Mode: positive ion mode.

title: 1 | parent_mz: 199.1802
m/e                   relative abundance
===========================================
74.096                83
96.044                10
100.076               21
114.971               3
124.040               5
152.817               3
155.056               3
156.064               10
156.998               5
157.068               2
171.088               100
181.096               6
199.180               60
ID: Likely formula C11H22N2O ([M+H]+, ion C11H23N2O+). Class: Organic carbonic acids and derivatives. A better scan would help confirm this. Eluted at 357 s.
Assigned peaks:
- m/z 199.180 precursor
- m/z 100.076 C5H10NO+ (loss of C6H13N)
- m/z 96.044 C5H6NO+ (loss of C6H17N)
- m/z 74.096 C4H12N+ (loss of C7H11NO)
Ranked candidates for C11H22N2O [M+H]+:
- 3-cyclohexyl-1,1-diethylurea, CCN(CC)C(=O)NC1CCCCC1, p=0.18
- none of these, p=0.82

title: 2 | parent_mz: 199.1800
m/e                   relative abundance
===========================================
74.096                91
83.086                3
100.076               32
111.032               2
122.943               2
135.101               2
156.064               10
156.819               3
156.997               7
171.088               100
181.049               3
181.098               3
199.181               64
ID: Likely formula C11H22N2O ([M+H]+, ion C11H23N2O+). Class: Organic carbonic acids and derivatives. A better scan would help confirm this. Eluted at 349 s.
Assigned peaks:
- m/z 199.181 precursor
- m/z 100.076 C5H10NO+ (loss of C6H13N)
- m/z 74.096 C4H12N+ (loss of C7H11NO)
Ranked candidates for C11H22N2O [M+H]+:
- 3-cyclohexyl-1,1-diethylurea, CCN(CC)C(=O)NC1CCCCC1, p=0.18
- none of these, p=0.82

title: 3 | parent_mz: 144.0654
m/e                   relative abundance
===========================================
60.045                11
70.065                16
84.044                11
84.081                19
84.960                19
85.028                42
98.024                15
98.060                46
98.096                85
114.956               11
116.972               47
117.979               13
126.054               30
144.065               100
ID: The ion is C6H10NO3+. Eluted at 348 s.
Assigned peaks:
- m/z 144.065 precursor
- m/z 126.054 C6H8NO2+ (loss of H2O)
- m/z 98.060 C5H8NO+ (loss of CH2O2)
- m/z 98.024 C4H4NO2+ (loss of C2H6O)
- m/z 85.028 C4H5O2+ (loss of C2H5NO)
- m/z 84.044 C4H6NO+ (loss of C2H4O2)
- m/z 70.065 C4H8N+ (loss of C2H2O3)
- m/z 60.045 C2H6NO+ (loss of C4H4O2)

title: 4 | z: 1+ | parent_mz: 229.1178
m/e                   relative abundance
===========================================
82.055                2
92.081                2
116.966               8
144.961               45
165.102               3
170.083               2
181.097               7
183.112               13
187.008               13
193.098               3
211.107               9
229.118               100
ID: Best ion formula, uncertain: C10H17N2O4+. This ion alone may not settle the call. Eluted at 350 s.

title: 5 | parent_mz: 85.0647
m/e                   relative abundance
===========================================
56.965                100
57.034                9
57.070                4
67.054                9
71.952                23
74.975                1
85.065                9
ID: Likely formula C5H8O ([M+H]+, ion C5H9O+). Some main peaks are unassigned, so the spectrum may be mixed. Eluted at 359 s.

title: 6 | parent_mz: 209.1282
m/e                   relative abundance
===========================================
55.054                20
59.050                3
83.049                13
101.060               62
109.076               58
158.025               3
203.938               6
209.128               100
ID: Best ion formula, uncertain: C11H17N2O2+. Eluted at 351 s.
Assigned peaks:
- m/z 209.128 precursor
- m/z 109.076 C6H9N2+ (loss of C5H8O2)
- m/z 101.060 C5H9O2+ (loss of C6H8N2)
- m/z 83.049 C5H7O+ (loss of C6H10N2O)
- m/z 59.050 C3H7O+ (loss of C8H10N2O)
- m/z 55.054 C4H7+ (loss of C7H10N2O2)

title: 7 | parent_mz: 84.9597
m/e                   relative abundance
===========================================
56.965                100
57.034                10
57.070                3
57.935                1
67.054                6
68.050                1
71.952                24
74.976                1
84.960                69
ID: Neutral losses: CO to 56.965. Eluted at 354 s.

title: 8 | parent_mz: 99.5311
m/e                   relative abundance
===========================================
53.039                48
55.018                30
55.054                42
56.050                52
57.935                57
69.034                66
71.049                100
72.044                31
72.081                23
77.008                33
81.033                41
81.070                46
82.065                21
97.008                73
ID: No confident match or formula. Eluted at 356 s.

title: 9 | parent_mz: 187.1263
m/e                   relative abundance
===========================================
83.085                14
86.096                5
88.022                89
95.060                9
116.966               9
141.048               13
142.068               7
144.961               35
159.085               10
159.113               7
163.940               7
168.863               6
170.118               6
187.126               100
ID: Likely 3-cyclohexyl-1,1-dimethylthiourea, CN(C)C(=S)NC1CCCCC1 (C9H18N2S, [M+H]+). A better scan would help confirm this. Eluted at 352 s.
Assigned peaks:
- m/z 187.126 precursor
- m/z 142.068 C7H12NS+ (loss of C2H7N)
- m/z 95.060 C5H7N2+ (loss of C4H12S)
- m/z 88.022 C3H6NS+ (loss of C6H13N)
- m/z 86.096 C5H12N+ (loss of C4H7NS)
- m/z 83.085 C6H11+ (loss of C3H8N2S)
Ranked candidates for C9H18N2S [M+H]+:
- 3-cyclohexyl-1,1-dimethylthiourea, CN(C)C(=S)NC1CCCCC1, p=0.71
- none of these, p=0.29

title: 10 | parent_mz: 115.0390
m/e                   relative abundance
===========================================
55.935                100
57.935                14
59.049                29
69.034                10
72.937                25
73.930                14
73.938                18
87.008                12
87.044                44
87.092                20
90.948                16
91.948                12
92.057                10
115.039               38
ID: The ion is C5H7O3+. A better scan would help confirm this. Some main peaks are unassigned, so the spectrum may be mixed. Eluted at 350 s.

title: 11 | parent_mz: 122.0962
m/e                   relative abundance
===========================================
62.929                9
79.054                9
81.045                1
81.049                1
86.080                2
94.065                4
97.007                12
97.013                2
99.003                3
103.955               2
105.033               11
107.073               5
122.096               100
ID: Likely formula C8H11N ([M+H]+, ion C8H12N+). Eluted at 346 s.

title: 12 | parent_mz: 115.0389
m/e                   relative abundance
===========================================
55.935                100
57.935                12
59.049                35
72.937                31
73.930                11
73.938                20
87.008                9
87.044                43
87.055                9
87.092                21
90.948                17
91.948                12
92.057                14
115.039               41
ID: The ion is C5H7O3+. A better scan would help confirm this. Some main peaks are unassigned, so the spectrum may be mixed. Eluted at 342 s.

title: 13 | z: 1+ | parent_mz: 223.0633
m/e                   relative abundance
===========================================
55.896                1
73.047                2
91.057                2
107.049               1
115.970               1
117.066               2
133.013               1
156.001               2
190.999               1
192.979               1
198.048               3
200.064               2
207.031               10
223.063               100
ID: Reads as siloxane background ion. Eluted at 347 s.

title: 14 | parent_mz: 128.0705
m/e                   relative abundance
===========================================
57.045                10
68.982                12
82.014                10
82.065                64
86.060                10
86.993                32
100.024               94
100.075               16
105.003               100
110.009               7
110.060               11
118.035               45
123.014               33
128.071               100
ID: Best ion formula, uncertain: C6H10NO2+. Eluted at 353 s.

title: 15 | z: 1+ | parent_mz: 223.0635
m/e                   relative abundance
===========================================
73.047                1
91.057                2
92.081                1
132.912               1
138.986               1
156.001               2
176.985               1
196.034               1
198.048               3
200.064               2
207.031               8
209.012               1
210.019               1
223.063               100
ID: Reads as siloxane background ion. Eluted at 354 s.

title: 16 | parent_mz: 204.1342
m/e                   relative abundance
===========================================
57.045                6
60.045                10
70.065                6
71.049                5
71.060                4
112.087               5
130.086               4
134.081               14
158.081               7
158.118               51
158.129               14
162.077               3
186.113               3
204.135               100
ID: Likely formula C8H17N3O3 ([M+H]+, ion C8H18N3O3+). Eluted at 349 s.
Assigned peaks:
- m/z 204.135 precursor
- m/z 158.129 C7H16N3O+ (loss of CH2O2)
- m/z 158.081 C7H12NO3+ (loss of CH6N2)
- m/z 134.081 C5H12NO3+ (loss of C3H6N2)
- m/z 130.086 C6H12NO2+ (loss of C2H6N2O)
- m/z 112.087 C5H10N3+ (loss of C3H8O3)
- m/z 71.060 C3H7N2+ (loss of C5H11NO3)
- m/z 71.049 C4H7O+ (loss of C4H11N3O2)
- m/z 70.065 C4H8N+ (loss of C4H10N2O3)
- m/z 60.045 C2H6NO+ (loss of C6H12N2O2)
- m/z 57.045 C2H5N2+ (loss of C6H13NO3)
Ranked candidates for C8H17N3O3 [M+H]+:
- CN=C(NC)NCCCC(O)C(=O)O (in silico), p=0.15
- none of these, p=0.85

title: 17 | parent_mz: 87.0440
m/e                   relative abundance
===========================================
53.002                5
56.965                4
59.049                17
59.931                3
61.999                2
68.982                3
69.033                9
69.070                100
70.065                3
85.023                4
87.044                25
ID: The ion is C4H7O2+. A better scan would help confirm this. Eluted at 348 s.

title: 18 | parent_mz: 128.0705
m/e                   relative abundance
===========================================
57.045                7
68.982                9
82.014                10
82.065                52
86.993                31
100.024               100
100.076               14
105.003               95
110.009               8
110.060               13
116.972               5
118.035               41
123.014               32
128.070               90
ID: The ion is C6H10NO2+. Eluted at 345 s.

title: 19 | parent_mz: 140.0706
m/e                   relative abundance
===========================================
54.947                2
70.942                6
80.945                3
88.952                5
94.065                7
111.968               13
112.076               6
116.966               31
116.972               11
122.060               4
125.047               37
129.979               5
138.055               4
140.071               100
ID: Likely formula C7H9NO2 ([M+H]+, ion C7H10NO2+). Eluted at 342 s.

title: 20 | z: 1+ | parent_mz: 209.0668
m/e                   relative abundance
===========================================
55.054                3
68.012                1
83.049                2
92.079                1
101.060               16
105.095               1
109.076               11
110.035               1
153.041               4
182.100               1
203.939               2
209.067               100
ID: The ion is C8H9N4O3+. This ion alone may not settle the call. Eluted at 357 s.
Assigned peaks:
- m/z 209.067 precursor
- m/z 153.041 C5H5N4O2+ (loss of C3H4O)
- m/z 110.035 C4H4N3O+ (loss of C4H5NO2)
- m/z 109.076 C6H9N2+ (loss of C2N2O3)
- m/z 83.049 C5H7O+ (loss of C3H2N4O2)
- m/z 68.012 C3H2NO+ (loss of C5H7N3O2)
- m/z 55.054 C4H7+ (loss of C4H2N4O3)

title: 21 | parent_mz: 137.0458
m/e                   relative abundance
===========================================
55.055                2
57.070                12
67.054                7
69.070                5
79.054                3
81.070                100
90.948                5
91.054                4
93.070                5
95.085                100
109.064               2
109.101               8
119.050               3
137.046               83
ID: Likely formula C5H4N4O ([M+H]+, ion C5H5N4O+). Some main peaks are unassigned, so the spectrum may be mixed. Eluted at 356 s.

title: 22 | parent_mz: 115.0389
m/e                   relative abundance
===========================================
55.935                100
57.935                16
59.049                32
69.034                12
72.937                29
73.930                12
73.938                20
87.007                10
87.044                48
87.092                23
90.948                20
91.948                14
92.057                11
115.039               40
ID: Likely formula C5H6O3 ([M+H]+, ion C5H7O3+). Some main peaks are unassigned, so the spectrum may be mixed. Eluted at 357 s.

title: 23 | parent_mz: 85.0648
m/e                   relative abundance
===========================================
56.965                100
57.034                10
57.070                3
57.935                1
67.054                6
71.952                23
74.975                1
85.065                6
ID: Likely formula C5H8O ([M+H]+, ion C5H9O+). Eluted at 350 s.

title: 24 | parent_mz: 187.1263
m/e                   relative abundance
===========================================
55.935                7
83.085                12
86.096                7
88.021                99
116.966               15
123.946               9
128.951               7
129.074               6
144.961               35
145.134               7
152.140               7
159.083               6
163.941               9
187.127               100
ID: [M+H]+ of C9H18N2S; best candidate, uncertain: 3-cyclohexyl-1,1-dimethylthiourea, CN(C)C(=S)NC1CCCCC1. A better scan would help confirm this. Eluted at 359 s.
Assigned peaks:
- m/z 187.127 precursor
- m/z 88.021 C3H6NS+ (loss of C6H13N)
- m/z 86.096 C5H12N+ (loss of C4H7NS)
- m/z 83.085 C6H11+ (loss of C3H8N2S)
Ranked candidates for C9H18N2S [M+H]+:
- 3-cyclohexyl-1,1-dimethylthiourea, CN(C)C(=S)NC1CCCCC1, p=0.69
- none of these, p=0.31

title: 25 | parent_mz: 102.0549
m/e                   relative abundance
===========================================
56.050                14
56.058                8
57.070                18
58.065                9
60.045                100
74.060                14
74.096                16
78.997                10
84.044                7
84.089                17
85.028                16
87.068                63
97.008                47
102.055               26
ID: The ion is C4H8NO2+. Eluted at 343 s.

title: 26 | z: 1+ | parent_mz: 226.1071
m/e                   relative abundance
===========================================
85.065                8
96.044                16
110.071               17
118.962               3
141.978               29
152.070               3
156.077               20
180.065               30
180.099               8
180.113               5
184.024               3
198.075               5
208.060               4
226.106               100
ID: Best ion formula, uncertain: C11H16NO4+. The call may need more than this one scan. Eluted at 343 s.

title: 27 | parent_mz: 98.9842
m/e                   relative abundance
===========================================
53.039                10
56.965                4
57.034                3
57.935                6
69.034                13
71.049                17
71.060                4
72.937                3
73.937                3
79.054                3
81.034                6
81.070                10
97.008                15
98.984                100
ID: Unassigned. Eluted at 355 s.

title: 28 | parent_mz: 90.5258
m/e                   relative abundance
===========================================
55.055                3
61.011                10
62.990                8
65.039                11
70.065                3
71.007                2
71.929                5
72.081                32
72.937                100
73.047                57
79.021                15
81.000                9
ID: No annotation. Eluted at 351 s.

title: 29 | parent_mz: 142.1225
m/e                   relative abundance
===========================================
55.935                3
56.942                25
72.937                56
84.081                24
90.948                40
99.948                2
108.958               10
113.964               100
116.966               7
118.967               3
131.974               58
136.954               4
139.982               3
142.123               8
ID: Reads as inorganic or metal-containing ion. Eluted at 347 s.

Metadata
Organism: Homo sapiens
Sample metadata: extract: lyophilized; method: LC-MS/MS positive, data-dependent MS2 setting IE1; material: stool; treatment: vegan diet
Data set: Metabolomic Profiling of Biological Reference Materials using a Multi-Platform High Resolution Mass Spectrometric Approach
